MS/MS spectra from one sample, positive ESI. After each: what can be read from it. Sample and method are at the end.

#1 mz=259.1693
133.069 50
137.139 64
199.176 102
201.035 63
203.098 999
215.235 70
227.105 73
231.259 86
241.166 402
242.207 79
Ion formula C17H23O2+; adduct and structure open. This scan alone may not settle the call. Some main peaks are unassigned, so the spectrum may be mixed. Elutes at 225 s.

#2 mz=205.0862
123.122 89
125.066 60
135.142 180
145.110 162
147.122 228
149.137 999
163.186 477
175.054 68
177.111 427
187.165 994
Ion formula probably C12H13O3+. This scan alone may not settle the call. Some main peaks are unassigned, so the spectrum may be mixed. Elutes at 229 s.

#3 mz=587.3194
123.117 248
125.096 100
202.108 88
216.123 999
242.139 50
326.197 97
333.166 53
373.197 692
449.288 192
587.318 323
Fragments with one fitting formula: 125.096 C8H13O+, 123.117 C9H15+. Elutes at 234 s.

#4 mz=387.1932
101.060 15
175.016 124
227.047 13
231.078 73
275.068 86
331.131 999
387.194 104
Formula candidates: C19H32O6P+ (score 0.60, explains 100%); C24H28NaO3+ (score 0.09, explains 100%). Under C19H32O6P+: peaks explained: 331.131 C15H24O6P+, 275.068 C11H16O6P+, 231.078 C10H16O4P+, 175.016 C6H8O4P+. Precursor loses C4H8 to 331.131. Elutes at 236 s.

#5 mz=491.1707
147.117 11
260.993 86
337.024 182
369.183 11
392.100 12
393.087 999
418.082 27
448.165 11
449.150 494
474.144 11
No annotation. Elutes at 239 s.

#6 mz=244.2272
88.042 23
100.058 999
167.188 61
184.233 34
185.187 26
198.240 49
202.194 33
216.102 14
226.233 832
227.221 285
Ion formula probably C14H30NO2+. This scan alone may not settle the call. Some main peaks are unassigned, so the spectrum may be mixed. Elutes at 243 s.

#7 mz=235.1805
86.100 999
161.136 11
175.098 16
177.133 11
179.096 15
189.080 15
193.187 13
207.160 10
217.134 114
Ion formula probably C14H23N2O+. This scan alone may not settle the call. Some main peaks are unassigned, so the spectrum may be mixed. Elutes at 245 s.

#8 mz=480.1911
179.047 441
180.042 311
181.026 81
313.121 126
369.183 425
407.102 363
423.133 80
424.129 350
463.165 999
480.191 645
Precursor loses NH3 to 463.165, C4H8 to 424.129. Elutes at 253 s.

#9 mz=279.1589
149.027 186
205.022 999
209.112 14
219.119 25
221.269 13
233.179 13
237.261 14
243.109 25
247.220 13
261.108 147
Ion formula C16H23O4+; adduct and structure open. This scan alone may not settle the call. Some main peaks are unassigned, so the spectrum may be mixed. Elutes at 269 s.

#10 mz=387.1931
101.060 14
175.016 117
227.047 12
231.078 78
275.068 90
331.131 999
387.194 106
Ion formula probably C22H23N6O+. This ion alone may not settle the call. Estimated probability 0.55. Elutes at 275 s.
Assigned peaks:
- 331.131: C18H15N6O+
- 387.194: C22H23N6O+ precursor

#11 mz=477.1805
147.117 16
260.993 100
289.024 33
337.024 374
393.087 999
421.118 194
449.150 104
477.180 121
Formula candidates: C21H35O8P2+ (score 0.43, explains 100%); C22H29N4O6S+ (score 0.22, explains 100%). Precursor loses C2H4 to 449.150, C4H8 to 421.118. Elutes at 278 s.

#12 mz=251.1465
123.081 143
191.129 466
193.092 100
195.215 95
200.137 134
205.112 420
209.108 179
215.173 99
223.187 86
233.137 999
Ion formula probably C15H23OS+. This scan alone may not settle the call. Some main peaks are unassigned, so the spectrum may be mixed. Elutes at 286 s.

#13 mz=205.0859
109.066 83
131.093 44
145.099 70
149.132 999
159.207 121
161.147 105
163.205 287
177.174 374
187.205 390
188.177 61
Ion formula probably C12H13O3+. This scan alone may not settle the call. Some main peaks are unassigned, so the spectrum may be mixed. Elutes at 290 s.

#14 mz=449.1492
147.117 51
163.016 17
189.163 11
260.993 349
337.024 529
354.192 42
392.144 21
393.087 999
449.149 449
Precursor loses C4H8 to 393.087. Fragments with one fitting formula: 147.117 C11H15+. Elutes at 291 s.

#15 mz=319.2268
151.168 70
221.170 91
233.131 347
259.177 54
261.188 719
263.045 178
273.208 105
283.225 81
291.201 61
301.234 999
Ion formula probably C20H31O3+. Some main peaks are unassigned, so the spectrum may be mixed. Elutes at 297 s.

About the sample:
Organism: Homo sapiens
MS platform: LTQ Velos ETD
Study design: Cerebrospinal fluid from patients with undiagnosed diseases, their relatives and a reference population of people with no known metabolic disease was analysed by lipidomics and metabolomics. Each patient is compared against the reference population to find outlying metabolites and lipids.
Method: LC-MS/MS lipidomics, positive mode
Material: cerebrospinal fluid
Clinical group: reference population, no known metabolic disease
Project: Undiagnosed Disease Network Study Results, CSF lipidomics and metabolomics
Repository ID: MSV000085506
